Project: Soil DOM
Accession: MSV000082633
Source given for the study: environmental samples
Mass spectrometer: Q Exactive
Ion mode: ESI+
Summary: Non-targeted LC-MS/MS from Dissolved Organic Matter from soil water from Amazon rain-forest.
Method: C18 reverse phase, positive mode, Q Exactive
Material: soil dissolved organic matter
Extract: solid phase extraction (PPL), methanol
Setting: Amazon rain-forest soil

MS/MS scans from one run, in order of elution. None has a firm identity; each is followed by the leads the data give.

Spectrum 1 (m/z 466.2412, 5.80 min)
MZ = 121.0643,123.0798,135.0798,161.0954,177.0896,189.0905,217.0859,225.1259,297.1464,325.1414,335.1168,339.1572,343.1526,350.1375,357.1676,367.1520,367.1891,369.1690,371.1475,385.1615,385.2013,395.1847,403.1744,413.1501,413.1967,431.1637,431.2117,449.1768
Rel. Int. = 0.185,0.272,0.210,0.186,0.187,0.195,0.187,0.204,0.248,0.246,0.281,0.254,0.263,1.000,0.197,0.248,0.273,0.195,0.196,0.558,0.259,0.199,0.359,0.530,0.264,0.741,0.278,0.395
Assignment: Tentative composition C24H36NO8+. (p = 0.82).
Peak assignments: 403.1744 C22H27O7+ loss of C2H9NO | 395.1847 C24H27O5+ loss of H9NO3 | 371.1475 C21H23O6+ loss of C3H13NO2 | 369.1690 C22H25O5+ loss of C2H11NO3 | 367.1891 C23H27O4+ loss of CH9NO4 | 367.1520 C22H23O5+ loss of C2H13NO3 | 357.1676 C21H25O5+ loss of C3H11NO3 | 350.1375 C21H20NO4+ loss of C3H16O4 | 339.1572 C21H23O4+ loss of C3H13NO4 | 225.1259 C16H17O+ | 217.0859 C13H13O3+ | 189.0905 C12H13O2+ | 177.0896 C11H13O2+ | 161.0954 C11H13O+ | 135.0798 C9H11O+ | 123.0798 C8H11O+ | 121.0643 C8H9O+

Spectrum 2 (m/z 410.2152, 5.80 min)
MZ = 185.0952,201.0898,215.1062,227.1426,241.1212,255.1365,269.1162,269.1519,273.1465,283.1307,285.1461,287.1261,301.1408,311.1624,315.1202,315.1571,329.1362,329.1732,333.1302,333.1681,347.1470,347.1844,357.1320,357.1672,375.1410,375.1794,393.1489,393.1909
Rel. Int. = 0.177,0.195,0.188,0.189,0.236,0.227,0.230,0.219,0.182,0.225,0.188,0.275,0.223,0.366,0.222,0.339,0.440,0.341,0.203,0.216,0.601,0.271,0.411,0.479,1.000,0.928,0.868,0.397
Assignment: Likely formula C21H28O7 ([M+NH4]+, ion C21H32NO7+). (p = 0.95).
Peak assignments: 375.1794 C21H27O6+ loss of H2O + NH3 | 357.1672 C21H25O5+ loss of 2 H2O + NH3 | 347.1844 C20H27O5+ loss of CH5NO2 | 347.1470 C19H23O6+ loss of C2H9NO | 333.1681 C19H25O5+ loss of C2H7NO2 | 329.1732 C20H25O4+ loss of CH7NO3 | 329.1362 C19H21O5+ loss of C2H11NO2 | 315.1571 C19H23O4+ loss of C2H9NO3 | 315.1202 C18H19O5+ loss of C3H13NO2 | 311.1624 C20H23O3+ loss of CH9NO4 | 283.1307 C18H19O3+ loss of C3H13NO4 | 273.1465 C17H21O3+ loss of C4H11NO4 | 269.1519 C18H21O2+ loss of C3H11NO5 | 227.1426 C16H19O+ loss of C5H13NO6 | 215.1062 C14H15O2+ loss of C7H17NO5 | 201.0898 C13H13O2+ | 185.0952 C13H13O+

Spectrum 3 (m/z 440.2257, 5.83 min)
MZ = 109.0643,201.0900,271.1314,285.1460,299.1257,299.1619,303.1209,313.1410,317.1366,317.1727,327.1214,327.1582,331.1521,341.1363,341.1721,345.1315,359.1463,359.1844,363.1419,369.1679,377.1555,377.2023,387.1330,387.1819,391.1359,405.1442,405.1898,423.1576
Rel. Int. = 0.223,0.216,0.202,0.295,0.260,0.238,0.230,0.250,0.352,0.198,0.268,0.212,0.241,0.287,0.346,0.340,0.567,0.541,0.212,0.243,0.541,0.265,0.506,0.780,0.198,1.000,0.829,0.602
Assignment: Composition C22H34NO8+; not identified further. (p = 0.99).
Peak assignments: 405.1898 C22H29O7+ loss of H2O + NH3 | 369.1679 C22H25O5+ loss of H9NO3 | 363.1419 C19H23O7+ loss of C3H11NO | 359.1844 C21H27O5+ loss of CH7NO3 | 359.1463 C20H23O6+ loss of C2H11NO2 | 345.1315 C19H21O6+ loss of C3H13NO2 | 341.1721 C21H25O4+ loss of CH9NO4 | 341.1363 C20H21O5+ loss of C2H13NO3 | 331.1521 C19H23O5+ loss of C3H11NO3 | 327.1582 C20H23O4+ loss of C2H11NO4 | 327.1214 C19H19O5+ loss of C3H15NO3 | 317.1727 C19H25O4+ loss of C3H9NO4 | 313.1410 C19H21O4+ loss of C3H13NO4 | 299.1619 C19H23O3+ loss of C3H11NO5 | 201.0900 C13H13O2+ | 109.0643 C7H9O+

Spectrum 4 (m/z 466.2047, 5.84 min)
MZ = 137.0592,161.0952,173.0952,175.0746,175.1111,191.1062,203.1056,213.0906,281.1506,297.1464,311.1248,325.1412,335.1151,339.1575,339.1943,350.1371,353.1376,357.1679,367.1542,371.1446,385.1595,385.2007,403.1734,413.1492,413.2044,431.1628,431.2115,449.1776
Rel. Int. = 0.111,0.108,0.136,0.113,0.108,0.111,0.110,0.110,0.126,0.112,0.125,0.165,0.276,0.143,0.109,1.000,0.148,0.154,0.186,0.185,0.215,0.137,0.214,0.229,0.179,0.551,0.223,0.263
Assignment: Tentative composition C23H32NO9+. (p = 0.78).
Peak assignments: 449.1776 C23H29O9+ loss of NH3 | 403.1734 C22H27O7+ loss of CH5NO2 | 357.1679 C21H25O5+ loss of C2H7NO4 | 353.1376 C21H21O5+ loss of C2H11NO4 | 350.1371 C21H20NO4+ loss of C2H12O5 | 339.1943 C22H27O3+ loss of CH5NO6 | 339.1575 C21H23O4+ loss of C2H9NO5 | 325.1412 C20H21O4+ loss of C3H11NO5 | 297.1464 C19H21O3+ loss of C4H11NO6 | 213.0906 C14H13O2+ | 203.1056 C13H15O2+ | 191.1062 C12H15O2+ | 175.1111 C12H15O+ | 175.0746 C11H11O2+ | 173.0952 C12H13O+ | 161.0952 C11H13O+ | 137.0592 C8H9O2+

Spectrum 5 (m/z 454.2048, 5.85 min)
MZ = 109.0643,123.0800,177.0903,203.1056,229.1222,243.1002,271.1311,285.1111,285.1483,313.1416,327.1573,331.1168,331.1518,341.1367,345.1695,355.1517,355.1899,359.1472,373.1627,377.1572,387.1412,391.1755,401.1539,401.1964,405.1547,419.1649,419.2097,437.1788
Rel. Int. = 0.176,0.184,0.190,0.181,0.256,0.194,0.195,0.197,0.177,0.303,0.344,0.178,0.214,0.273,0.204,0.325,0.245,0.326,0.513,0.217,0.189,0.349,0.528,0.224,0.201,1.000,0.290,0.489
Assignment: Likely formula C22H28O9 ([M+NH4]+, ion C22H32NO9+). (p = 0.93).
Peak assignments: 437.1788 C22H29O9+ loss of NH3 | 387.1412 C21H23O7+ loss of CH9NO2 | 377.1572 C20H25O7+ loss of C2H7NO2 | 373.1627 C21H25O6+ loss of CH7NO3 | 359.1472 C20H23O6+ loss of C2H9NO3 | 355.1517 C21H23O5+ loss of CH9NO4 | 345.1695 C20H25O5+ loss of C2H7NO4 | 341.1367 C20H21O5+ loss of C2H11NO4 | 331.1518 C19H23O5+ loss of C3H9NO4 | 327.1573 C20H23O4+ loss of C2H9NO5 | 313.1416 C19H21O4+ loss of C3H11NO5 | 285.1483 C18H21O3+ loss of C4H11NO6 | 271.1311 C17H19O3+ loss of C5H13NO6 | 243.1002 C15H15O3+ | 229.1222 C15H17O2+ | 203.1056 C13H15O2+ | 177.0903 C11H13O2+ | 123.0800 C8H11O+ | 109.0643 C7H9O+

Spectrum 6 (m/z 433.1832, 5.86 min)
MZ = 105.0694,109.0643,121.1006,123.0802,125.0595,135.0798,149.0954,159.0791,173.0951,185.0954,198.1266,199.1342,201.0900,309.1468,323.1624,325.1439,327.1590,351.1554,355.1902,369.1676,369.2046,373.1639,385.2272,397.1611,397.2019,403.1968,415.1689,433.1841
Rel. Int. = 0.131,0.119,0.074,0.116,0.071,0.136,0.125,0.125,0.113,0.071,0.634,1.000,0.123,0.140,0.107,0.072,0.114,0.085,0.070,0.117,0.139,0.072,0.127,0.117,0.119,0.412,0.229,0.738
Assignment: Tentative composition C23H29O8+.

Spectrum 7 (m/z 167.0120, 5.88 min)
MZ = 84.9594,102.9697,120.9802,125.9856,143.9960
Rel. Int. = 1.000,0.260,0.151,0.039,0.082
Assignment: Likely inorganic or metal-containing ion. (p = 0.80)

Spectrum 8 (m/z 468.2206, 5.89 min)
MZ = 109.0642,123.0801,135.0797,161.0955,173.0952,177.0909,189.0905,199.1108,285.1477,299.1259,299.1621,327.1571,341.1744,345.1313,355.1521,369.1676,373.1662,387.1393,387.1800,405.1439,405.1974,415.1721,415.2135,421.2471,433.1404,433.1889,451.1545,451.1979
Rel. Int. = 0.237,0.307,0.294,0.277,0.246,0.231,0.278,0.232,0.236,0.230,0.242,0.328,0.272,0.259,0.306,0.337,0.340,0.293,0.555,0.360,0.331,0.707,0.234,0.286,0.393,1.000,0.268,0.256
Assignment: Composition C23H34NO9+; not identified further. (p = 0.97).
Peak assignments: 415.1721 C23H27O7+ loss of 2 H2O + NH3 | 405.1974 C18H31NO9+• | 387.1800 C22H27O6+ loss of CH7NO3 | 369.1676 C22H25O5+ loss of CH9NO4 | 355.1521 C21H23O5+ loss of C2H11NO4 | 341.1744 C21H25O4+ loss of C2H9NO5 | 327.1571 C20H23O4+ loss of C3H11NO5 | 299.1621 C19H23O3+ loss of C4H11NO6 | 285.1477 C18H21O3+ loss of C5H13NO6 | 199.1108 C14H15O+ | 189.0905 C12H13O2+ | 177.0909 C11H13O2+ | 173.0952 C12H13O+ | 161.0955 C11H13O+ | 135.0797 C9H11O+ | 123.0801 C8H11O+ | 109.0642 C7H9O+
